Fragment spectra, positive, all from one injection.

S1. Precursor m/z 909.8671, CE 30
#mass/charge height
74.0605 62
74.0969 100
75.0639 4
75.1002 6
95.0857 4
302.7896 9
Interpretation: No confident formula. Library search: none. RT 21.3 min.

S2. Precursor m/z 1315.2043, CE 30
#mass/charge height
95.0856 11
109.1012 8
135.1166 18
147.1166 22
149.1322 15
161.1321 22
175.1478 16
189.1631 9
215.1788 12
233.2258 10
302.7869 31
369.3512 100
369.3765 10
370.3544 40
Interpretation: The ion is C90H156NO4+. Another ion of the same compound would help confirm this. RT 21.3 min.

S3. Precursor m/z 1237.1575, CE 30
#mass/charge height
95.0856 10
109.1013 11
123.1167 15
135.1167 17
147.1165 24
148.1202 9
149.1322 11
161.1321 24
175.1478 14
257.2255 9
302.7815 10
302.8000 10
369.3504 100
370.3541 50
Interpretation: No confident formula. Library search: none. RT 21.3 min.

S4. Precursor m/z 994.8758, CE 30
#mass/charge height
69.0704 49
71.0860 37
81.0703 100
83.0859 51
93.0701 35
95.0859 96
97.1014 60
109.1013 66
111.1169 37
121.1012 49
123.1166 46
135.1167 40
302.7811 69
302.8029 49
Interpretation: No confident formula. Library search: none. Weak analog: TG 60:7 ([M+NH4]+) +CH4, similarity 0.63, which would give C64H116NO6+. RT 21.3 min.

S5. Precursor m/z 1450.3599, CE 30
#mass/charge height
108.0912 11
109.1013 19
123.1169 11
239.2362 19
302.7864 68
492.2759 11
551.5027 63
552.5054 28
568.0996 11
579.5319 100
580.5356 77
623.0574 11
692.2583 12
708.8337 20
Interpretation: No confident formula. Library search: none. RT 21.3 min.

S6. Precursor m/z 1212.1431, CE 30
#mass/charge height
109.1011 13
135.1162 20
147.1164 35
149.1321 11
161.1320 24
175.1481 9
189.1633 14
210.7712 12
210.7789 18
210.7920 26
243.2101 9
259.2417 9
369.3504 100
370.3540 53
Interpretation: No confident formula. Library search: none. RT 21.3 min.

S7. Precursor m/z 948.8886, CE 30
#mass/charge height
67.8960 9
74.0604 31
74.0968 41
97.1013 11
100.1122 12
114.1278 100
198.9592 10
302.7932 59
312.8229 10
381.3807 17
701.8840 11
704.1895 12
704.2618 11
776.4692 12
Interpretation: No confident formula. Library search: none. RT 21.3 min.

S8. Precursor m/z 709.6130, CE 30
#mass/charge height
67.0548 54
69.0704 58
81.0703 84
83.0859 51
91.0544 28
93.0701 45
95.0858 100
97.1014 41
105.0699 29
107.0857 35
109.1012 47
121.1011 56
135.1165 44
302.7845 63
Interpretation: No confident formula. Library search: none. RT 21.3 min.

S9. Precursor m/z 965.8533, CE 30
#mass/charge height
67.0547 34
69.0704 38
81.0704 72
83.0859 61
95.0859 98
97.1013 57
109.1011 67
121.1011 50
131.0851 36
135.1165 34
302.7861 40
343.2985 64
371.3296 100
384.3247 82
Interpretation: No confident formula. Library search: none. RT 21.3 min.

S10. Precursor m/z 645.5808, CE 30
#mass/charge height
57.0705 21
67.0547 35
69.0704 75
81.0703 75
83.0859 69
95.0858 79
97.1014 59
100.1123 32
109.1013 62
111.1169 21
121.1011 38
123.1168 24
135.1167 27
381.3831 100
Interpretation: The ion is C42H77O4+. RT 21.3 min.
Peaks: 57.0705: C4H9+ | 67.0547: C5H7+ | 69.0704: C5H9+ | 81.0703: C6H9+ | 83.0859: C6H11+ | 95.0858: C7H11+ | 97.1014: C7H13+ | 109.1013: C8H13+ | 111.1169: C8H15+ | 121.1011: C9H13+ | 123.1168: C9H15+ | 135.1167: C10H15+

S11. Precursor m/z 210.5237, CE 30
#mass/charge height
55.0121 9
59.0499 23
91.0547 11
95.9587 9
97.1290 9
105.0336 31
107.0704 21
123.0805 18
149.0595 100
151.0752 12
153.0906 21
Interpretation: No confident formula. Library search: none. The spectrum may be mixed. RT 21.3 min.

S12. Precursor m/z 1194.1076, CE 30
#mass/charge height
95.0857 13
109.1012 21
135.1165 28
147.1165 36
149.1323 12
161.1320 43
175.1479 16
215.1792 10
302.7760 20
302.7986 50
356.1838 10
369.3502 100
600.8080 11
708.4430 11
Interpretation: No confident formula. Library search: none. RT 21.3 min.

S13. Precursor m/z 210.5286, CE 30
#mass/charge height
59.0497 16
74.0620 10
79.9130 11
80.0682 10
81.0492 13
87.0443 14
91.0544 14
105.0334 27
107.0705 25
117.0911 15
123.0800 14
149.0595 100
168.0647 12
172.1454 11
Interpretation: No confident formula. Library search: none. RT 21.3 min.

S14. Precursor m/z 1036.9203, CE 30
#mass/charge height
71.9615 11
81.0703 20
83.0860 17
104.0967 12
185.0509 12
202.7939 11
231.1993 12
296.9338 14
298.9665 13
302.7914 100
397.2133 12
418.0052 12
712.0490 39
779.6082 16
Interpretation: No confident formula. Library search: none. RT 21.3 min.

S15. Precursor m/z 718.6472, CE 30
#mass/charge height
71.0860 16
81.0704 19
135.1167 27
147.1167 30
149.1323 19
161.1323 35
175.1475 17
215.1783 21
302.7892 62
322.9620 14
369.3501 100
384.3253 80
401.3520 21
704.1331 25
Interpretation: Ion formula probably C49H84NO2+. RT 21.3 min.

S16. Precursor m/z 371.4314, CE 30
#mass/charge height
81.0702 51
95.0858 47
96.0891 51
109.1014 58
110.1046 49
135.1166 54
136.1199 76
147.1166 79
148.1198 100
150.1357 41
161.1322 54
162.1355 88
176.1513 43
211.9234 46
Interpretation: No confident formula. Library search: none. The spectrum may be mixed. RT 21.3 min.

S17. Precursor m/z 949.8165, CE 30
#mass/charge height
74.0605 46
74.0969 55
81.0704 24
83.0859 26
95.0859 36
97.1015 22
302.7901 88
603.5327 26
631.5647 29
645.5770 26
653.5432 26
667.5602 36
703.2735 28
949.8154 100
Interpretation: No confident formula. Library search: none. RT 21.4 min.

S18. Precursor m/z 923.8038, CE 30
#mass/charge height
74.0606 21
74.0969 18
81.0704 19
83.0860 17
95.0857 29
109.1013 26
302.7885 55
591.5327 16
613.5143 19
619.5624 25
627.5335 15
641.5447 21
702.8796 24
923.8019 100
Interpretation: The ion is C58H108NaO6+. Another ion of the same compound would help confirm this. RT 21.4 min.

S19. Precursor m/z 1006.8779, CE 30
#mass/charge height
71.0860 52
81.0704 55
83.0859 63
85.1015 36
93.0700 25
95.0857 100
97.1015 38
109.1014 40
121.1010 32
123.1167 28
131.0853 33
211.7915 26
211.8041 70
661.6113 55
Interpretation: Likely formula C65H112O6 ([M+NH4]+, ion C65H116NO6+). RT 21.4 min.
Peaks: 71.0860: C5H11+ | 81.0704: C6H9+ | 83.0859: C6H11+ | 85.1015: C6H13+ | 93.0700: C7H9+ | 95.0857: C7H11+ | 97.1015: C7H13+ | 109.1014: C8H13+ | 121.1010: C9H13+ | 123.1167: C9H15+ | 131.0853: C10H11+

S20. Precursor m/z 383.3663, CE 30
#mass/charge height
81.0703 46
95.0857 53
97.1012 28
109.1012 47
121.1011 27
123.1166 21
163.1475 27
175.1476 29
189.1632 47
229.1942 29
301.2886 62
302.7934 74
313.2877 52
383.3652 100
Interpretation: The ion is C28H47+. RT 21.4 min.
Peaks: 81.0703: C6H9+ | 95.0857: C7H11+ | 97.1012: C7H13+ | 109.1012: C8H13+ | 121.1011: C9H13+ | 123.1166: C9H15+ | 163.1475: C12H19+ | 175.1476: C13H19+ | 189.1632: C14H21+ (C14H26 lost) | 383.3652: C28H47+ precursor

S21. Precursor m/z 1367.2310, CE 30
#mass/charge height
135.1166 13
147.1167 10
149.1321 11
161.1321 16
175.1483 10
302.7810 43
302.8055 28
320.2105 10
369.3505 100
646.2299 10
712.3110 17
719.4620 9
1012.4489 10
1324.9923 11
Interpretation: The ion is C94H160NO4+. Another ion of the same compound would help confirm this. RT 21.4 min.

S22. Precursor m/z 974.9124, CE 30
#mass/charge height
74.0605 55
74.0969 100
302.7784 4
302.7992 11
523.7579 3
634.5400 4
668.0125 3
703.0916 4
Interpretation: No confident formula. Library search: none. RT 21.4 min.

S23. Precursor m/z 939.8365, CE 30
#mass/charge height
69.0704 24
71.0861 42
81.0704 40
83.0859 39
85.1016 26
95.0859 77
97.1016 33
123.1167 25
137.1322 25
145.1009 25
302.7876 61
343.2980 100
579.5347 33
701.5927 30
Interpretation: Ion formula probably C61H111O6+. Another ion of the same compound would help confirm this. RT 21.4 min.
Peaks: 69.0704: C5H9+ | 71.0861: C5H11+ | 81.0704: C6H9+ | 83.0859: C6H11+ | 85.1016: C6H13+ | 95.0859: C7H11+ | 97.1016: C7H13+ | 123.1167: C9H15+ | 137.1322: C10H17+ | 145.1009: C11H13+ | 579.5347: C37H71O4+

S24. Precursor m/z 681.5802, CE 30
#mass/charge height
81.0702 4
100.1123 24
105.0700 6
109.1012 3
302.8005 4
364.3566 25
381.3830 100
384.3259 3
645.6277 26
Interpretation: No confident formula. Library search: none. The spectrum may be mixed. RT 21.4 min.

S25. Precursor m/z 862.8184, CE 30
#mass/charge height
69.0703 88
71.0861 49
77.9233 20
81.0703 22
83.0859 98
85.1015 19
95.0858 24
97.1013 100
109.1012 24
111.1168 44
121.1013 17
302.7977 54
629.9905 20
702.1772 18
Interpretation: No confident formula. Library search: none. RT 21.4 min.

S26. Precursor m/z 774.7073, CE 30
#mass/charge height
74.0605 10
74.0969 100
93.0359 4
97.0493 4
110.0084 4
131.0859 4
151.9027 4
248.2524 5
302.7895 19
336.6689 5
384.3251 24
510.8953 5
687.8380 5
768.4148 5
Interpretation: No confident formula. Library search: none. RT 21.4 min.

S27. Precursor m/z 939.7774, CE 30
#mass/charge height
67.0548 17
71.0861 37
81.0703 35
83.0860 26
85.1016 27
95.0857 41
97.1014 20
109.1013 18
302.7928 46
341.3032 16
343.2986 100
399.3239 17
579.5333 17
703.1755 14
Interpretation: The ion is C58H108KO6+. Likely class: Glycerolipids. Another ion of the same compound would help confirm this. RT 21.4 min.
Peaks: 67.0548: C5H7+ | 71.0861: C5H11+ | 81.0703: C6H9+ | 83.0860: C6H11+ | 85.1016: C6H13+ | 95.0857: C7H11+ | 97.1014: C7H13+ | 109.1013: C8H13+

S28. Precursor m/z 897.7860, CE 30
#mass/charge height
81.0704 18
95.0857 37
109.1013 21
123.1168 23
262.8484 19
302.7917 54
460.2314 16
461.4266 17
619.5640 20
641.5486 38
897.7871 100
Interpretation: Ion formula probably C56H106NaO6+. Likely class: Glycerolipids. Another ion of the same compound would help confirm this. RT 21.4 min.
Peaks: 81.0704: C6H9+ | 95.0857: C7H11+ | 109.1013: C8H13+ | 123.1168: C9H15+ | 619.5640: C38H76NaO4+ | 641.5486: C40H74NaO4+ | 897.7871: C56H106NaO6+ precursor

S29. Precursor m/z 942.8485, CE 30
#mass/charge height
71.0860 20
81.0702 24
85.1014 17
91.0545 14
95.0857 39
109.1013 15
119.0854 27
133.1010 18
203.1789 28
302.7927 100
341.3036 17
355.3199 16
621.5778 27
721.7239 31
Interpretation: No confident formula. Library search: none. RT 21.4 min.

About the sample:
MS platform: Thermo Q Exactive HF-X Orbitrap
Preparation in this study: Cells treated 24 h, MTBE/methanol lipid extraction with SPLASH LIPIDOMIX internal standard; reversed phase C30 LC, Q Exactive HF-X, polarity switching, MS 200-1400 m/z.
Sample metadata: run type: pooled QC; method: data-dependent MS2, positive mode; chromatography: Reversed phase; Thermo Accucore C30 (150 x 2.1mm,2.6um); material: Hep3B Cells
Study: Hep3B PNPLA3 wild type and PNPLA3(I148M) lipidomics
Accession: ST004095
